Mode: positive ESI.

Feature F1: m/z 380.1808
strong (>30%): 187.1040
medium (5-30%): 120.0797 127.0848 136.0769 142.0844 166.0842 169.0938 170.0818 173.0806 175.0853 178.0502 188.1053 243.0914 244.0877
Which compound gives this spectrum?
Ion formula C18H26N3O6+; adduct and structure open. This scan alone may not settle the call. Much of the strong signal is not assigned to this ion. tR 165 s.

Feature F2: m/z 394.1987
strong (>30%): 120.0775 156.1026 201.1197 [C9H17N2O3+]
medium (5-30%): 102.0539 [C4H8NO2+] 129.1017 [C6H13N2O+] 136.0750 [C8H10NO+] 141.1025 [C7H13N2O+] 149.0252 155.0803 [C7H11N2O2+] 166.0839 [C9H12NO2+] 171.0767 [C7H11N2O3+] 184.0956 [C9H14NO3+] 278.1177 [C18H16NO2+] 356.1398
Which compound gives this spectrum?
Ion C19H28N3O6+, likely [M+H]+ of C19H27N3O6; structure open. This scan alone may not settle the call. (p = 0.89). tR 187 s.

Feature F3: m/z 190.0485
strong (>30%): 162.0533 [C9H8NO2+]
medium (5-30%): 116.0414 144.0369 163.0585
weak (<5%): 120.0765
Best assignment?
Ion C10H8NO3+, likely [M+H]+ of C10H7NO3; structure open. This scan alone may not settle the call. (p = 0.75). tR 70 s.
Chance of each structure for C10H7NO3 [M+H]+: Kynurenic acid, O=C(O)c1cc(=O)c2ccccc2[nH]1 0.11; 8-hydroxy-2-quinolinecarboxylic acid, O=C(O)c1ccc2cccc(O)c2n1 0.04; something else 0.85

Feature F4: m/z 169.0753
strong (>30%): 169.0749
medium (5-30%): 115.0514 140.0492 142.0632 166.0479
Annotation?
Tentatively Norharman, c1ccc2c(c1)[nH]c1cnccc12 (C11H8N2, [M+H]+). tR 149 s.

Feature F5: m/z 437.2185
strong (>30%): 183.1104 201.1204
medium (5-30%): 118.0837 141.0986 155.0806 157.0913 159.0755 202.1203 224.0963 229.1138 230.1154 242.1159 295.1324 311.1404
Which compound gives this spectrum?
By mass alone: 118.0837 C5H12NO2+. tR 166 s.

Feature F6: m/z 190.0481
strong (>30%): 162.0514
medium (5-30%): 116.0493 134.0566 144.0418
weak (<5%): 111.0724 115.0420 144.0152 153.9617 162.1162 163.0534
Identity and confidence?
Ion formula C10H8NO3+; adduct and structure open. This scan alone may not settle the call. tR 71 s.

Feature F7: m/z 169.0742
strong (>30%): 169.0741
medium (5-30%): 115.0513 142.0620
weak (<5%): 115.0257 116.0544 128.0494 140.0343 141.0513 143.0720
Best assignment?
Ion formula C11H9N2+; adduct and structure open. This scan alone may not settle the call. tR 156 s.

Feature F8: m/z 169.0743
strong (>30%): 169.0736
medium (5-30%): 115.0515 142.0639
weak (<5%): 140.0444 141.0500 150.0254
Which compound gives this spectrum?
Ion formula C11H9N2+; adduct and structure open. This scan alone may not settle the call. tR 151 s.

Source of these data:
Source given for the study: animalia
Instrument: maXis
Preparation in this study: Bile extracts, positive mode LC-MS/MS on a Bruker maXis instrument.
Sample: material: bile; method: positive mode LC-MS/MS, maXis
Study: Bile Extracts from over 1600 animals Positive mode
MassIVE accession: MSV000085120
